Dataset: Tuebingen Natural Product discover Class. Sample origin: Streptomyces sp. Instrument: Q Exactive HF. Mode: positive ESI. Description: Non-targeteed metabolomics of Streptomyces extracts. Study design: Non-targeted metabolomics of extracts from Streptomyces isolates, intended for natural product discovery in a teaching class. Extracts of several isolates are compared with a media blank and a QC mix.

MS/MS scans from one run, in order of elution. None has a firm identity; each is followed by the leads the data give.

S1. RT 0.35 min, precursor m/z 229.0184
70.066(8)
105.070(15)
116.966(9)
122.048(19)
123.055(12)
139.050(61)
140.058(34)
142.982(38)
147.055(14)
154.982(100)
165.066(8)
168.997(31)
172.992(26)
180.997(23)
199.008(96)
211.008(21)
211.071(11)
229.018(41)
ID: Precursor loses H2O to 211.008, CH2O to 199.008, C2H4O2 to 168.997. By mass alone: 105.070 C8H9+.

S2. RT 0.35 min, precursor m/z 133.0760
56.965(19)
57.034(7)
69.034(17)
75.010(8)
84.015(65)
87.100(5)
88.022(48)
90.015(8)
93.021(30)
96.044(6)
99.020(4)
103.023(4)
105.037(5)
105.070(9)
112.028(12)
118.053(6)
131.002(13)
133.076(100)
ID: Composition C8H9N2+; not identified further. This ion alone may not settle the call. Some main peaks are unassigned, so the spectrum may be mixed.

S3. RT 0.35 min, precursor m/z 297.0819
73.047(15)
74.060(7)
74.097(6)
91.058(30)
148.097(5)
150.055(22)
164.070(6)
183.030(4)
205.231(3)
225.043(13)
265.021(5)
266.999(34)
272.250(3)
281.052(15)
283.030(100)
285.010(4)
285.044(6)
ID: Reads as iron adduct ion (FeC10H25O4S+).

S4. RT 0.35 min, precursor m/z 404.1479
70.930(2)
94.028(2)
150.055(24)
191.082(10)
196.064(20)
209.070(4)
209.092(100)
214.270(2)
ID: By mass alone: 150.055 C8H8NO2+.

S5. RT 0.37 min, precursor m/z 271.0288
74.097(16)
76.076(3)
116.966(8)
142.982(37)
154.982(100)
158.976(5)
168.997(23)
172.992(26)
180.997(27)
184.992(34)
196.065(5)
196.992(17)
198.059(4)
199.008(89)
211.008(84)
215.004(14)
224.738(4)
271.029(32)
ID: Precursor loses C2H4O2 to 211.008.

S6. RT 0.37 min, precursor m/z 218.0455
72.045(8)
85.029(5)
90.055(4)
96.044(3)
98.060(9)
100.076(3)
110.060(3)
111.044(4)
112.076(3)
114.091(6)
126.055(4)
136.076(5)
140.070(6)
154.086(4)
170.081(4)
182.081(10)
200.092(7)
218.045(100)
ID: By mass alone: 96.044 C5H6NO+, 85.029 C4H5O2+.

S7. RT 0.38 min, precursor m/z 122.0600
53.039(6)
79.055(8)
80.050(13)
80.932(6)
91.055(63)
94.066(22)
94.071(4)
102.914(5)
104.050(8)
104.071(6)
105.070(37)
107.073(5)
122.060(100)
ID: Ion C7H8NO+, likely [M+H]+ of C7H7NO; structure open.

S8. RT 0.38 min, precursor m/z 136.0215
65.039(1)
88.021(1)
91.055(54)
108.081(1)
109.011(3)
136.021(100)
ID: Best ion formula, uncertain: C7H6NS+.

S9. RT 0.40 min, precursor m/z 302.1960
62.061(8) = C2H8NO+
81.070(9) = C6H9+
84.081(3)
102.092(100) = C5H12NO+
123.117(28) = C9H15+ (C6H13NO5 lost)
128.107(4)
196.199(2)
202.107(2)
233.111(2)
276.215(2)
302.195(30) = precursor
ID: [M+H]+ of C15H27NO5; best candidate, uncertain: CC1(C)CC(OC(=O)CCC(=O)O)CC(C)(C)N1CCO.
Ranked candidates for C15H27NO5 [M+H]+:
  CC1(C)CC(OC(=O)CCC(=O)O)CC(C)(C)N1CCO 65%
  CC1(C)CC(O)CC(C)(C)N1CCOC(=O)CCC(=O)O 5%
  CCON1C(C)(C)CC(OC(=O)CCC(=O)O)CC1(C)C 4%
  CC(O)N1C(C)(C)CC(OC(=O)CCC(=O)O)CC1(C)C 3%
  other 23%

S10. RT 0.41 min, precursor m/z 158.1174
58.066(19) = C3H8N+ (C5H8O2 lost)
70.066(34) = C4H8N+ (C4H8O2 lost)
71.050(26) = C4H7O+ (C4H9NO lost)
72.081(23) = C4H10N+ (C4H6O2 lost)
74.024(16) = C2H4NO2+ (C6H12 lost)
86.060(51) = C4H8NO+ (C4H8O lost)
87.068(51)
88.076(37) = C4H10NO+ (C4H6O lost)
97.008(26)
98.097(100) = C6H12N+ (C2H4O2 lost)
106.992(18)
110.060(19) = C6H8NO+ (C2H8O lost)
112.076(14) = C6H10NO+ (C2H6O lost)
114.037(25)
116.071(93) = C5H10NO2+ (C3H6 lost)
125.003(80)
140.107(39) = C8H14NO+ (H2O lost)
158.117(69) = precursor
ID: Ion C8H16NO2+, likely [M+H]+ of C8H15NO2; structure open.

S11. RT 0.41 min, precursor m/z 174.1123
57.034(31) = C3H5O+ (C5H11NO2 lost)
70.066(27) = C4H8N+ (C4H8O3 lost)
75.044(23) = C3H7O2+ (C5H9NO lost)
84.081(25) = C5H10N+ (C3H6O3 lost)
86.061(43) = C4H8NO+ (C4H8O2 lost)
98.060(68) = C5H8NO+ (C3H8O2 lost)
98.097(24) = C6H12N+ (C2H4O3 lost)
100.076(57) = C5H10NO+ (C3H6O2 lost)
112.076(100) = C6H10NO+ (C2H6O2 lost)
114.092(57) = C6H12NO+ (C2H4O2 lost)
118.065(35)
126.091(49) = C7H12NO+ (CH4O2 lost)
128.070(34) = C6H10NO2+ (C2H6O lost)
132.081(83)
144.101(46)
156.102(59) = C8H14NO2+ (H2O lost)
159.104(32)
174.112(94) = precursor
ID: Ion C8H16NO3+, likely [M+H]+ of C8H15NO3; structure open.

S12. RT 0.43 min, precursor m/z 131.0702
56.965(5)
57.034(100) = C3H5O+ (C3H6O2 lost)
71.930(1)
75.045(17) = C3H7O2+ (C3H4O lost)
85.076(2)
125.961(1)
131.070(12) = precursor
ID: Ion C6H11O3+, likely [M+H]+ of C6H10O3; structure open.
Ranked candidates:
  Propionic anhydride, CCC(=O)OC(=O)CC as [M+H]+ 14%
  Glycerol 1-propanoate, CCC(=O)OCC(O)CO as [M+H-H2O]+ 6%
  2-oxopropyl propanoate, CCC(=O)OCC(C)=O as [M+H]+ 5%
  (3-methyloxiran-2-yl) propanoate, CCC(=O)OC1OC1C as [M+H]+ 3%
  other 72%

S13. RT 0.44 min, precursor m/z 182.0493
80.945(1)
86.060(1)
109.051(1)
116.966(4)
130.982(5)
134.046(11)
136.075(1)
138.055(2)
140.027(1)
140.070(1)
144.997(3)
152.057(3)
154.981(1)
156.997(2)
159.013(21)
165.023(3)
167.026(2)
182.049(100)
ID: Composition C6H8N5S+; not identified further.

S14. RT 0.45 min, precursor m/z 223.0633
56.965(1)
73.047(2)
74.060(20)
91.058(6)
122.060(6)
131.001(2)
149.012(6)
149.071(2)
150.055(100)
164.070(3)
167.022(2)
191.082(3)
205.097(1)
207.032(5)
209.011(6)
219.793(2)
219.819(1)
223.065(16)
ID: By mass alone: 122.060 C7H8NO+.

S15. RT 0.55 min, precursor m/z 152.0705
55.018(5) = C3H3O+ (C5H7NO lost)
65.039(3)
79.055(4)
80.050(5) = C5H6N+ (C3H4O2 lost)
96.045(3)
106.065(8) = C7H8N+ (CH2O2 lost)
107.049(5) = C7H7O+ (CH3NO lost)
107.960(6)
109.076(3)
110.060(12) = C6H8NO+ (C2H2O lost)
123.092(14)
124.076(3)
128.986(9)
133.076(9)
134.060(100) = C8H8NO+ (H2O lost)
134.079(23)
137.071(3)
152.070(44) = precursor
ID: Ion C8H10NO2+, likely [M+H]+ of C8H9NO2; structure open.

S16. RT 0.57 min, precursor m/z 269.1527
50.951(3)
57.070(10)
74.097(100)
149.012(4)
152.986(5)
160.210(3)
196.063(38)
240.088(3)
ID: By mass alone: 74.097 C4H12N+, 57.070 C4H9+.

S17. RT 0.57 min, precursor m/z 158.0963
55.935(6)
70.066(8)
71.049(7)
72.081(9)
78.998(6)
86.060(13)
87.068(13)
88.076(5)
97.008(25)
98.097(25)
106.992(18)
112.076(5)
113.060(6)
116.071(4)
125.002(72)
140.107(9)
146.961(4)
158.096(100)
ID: By mass alone: 70.066 C4H8N+.

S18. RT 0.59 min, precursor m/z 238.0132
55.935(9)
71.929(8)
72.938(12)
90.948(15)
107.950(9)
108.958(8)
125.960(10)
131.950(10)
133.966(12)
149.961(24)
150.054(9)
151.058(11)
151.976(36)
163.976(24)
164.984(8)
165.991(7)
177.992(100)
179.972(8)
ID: Likely inorganic or metal-containing ion.

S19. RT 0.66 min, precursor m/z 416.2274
57.034(5) = C3H5O+
67.055(2)
83.050(4)
88.076(5) = C4H10NO+
95.049(4) = C6H7O+
97.065(46) = C6H9O+
99.044(2)
109.065(4)
111.044(13) = C6H7O2+
114.092(2)
132.102(30) = C6H14NO2+
135.080(2)
158.117(3)
176.128(100) = C8H18NO3+
190.039(2)
190.067(2)
223.097(4) = C12H15O4+ (C8H19NO4 lost)
319.767(2)
ID: Best ion formula, uncertain: C20H34NO8+.

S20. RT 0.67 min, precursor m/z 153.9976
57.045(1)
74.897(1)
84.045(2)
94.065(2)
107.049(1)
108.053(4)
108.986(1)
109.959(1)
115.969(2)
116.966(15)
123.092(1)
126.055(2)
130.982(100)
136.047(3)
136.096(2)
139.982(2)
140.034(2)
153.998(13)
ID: Likely inorganic or metal-containing ion.

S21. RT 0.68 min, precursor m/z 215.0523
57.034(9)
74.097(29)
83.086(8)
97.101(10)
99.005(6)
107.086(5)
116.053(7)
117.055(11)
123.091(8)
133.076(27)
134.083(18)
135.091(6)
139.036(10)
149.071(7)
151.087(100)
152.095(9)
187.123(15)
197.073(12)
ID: By mass alone: 117.055 C5H9O3+.

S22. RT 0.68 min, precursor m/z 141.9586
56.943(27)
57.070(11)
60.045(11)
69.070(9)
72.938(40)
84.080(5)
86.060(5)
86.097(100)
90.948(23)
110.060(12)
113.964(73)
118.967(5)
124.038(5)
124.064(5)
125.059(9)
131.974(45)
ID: Likely inorganic or metal-containing ion.

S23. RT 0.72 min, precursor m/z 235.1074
57.070(23) = C4H9+ (C8H6N2O3 lost)
59.022(2)
60.045(23) = C2H6NO+ (C10H9NO2 lost)
87.055(9) = C3H7N2O+ (C9H8O2 lost)
91.054(8) = C7H7+ (C5H8N2O3 lost)
114.042(3)
119.086(3)
120.081(100) = C8H10N+ (C4H5NO3 lost)
144.080(8) = C10H10N+ (C2H5NO3 lost)
160.075(4) = C10H10NO+ (C2H5NO2 lost)
162.091(22) = C10H12NO+ (C2H3NO2 lost)
179.106(19)
188.855(3)
189.102(5)
207.113(28) = C11H15N2O2+ (CO lost)
235.108(19) = precursor
ID: Tentatively CYCLO(-PHE-SER), O=C1NC(Cc2ccccc2)C(=O)NC1CO or a related isomer (C12H14N2O3, [M+H]+). Class: Carboxylic acids and derivatives.
Ranked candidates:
  CYCLO(-PHE-SER), O=C1NC(Cc2ccccc2)C(=O)NC1CO as [M+H]+ 60%
  Ser-phe, NC(CO)C(=O)NC(Cc1ccccc1)C(=O)O as [M+H-H2O]+ 6%
  other 34%

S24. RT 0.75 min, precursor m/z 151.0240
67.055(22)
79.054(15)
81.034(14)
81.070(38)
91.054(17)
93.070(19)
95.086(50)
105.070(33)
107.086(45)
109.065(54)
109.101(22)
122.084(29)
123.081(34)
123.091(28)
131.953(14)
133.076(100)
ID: No annotation.

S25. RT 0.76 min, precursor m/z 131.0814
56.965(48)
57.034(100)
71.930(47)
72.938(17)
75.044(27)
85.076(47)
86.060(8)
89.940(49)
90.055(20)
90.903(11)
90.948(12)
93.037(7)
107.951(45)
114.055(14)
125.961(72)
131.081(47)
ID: Ion C5H11N2O2+, likely [M+H]+ of C5H10N2O2; structure open. Some main peaks are unassigned, so the spectrum may be mixed.
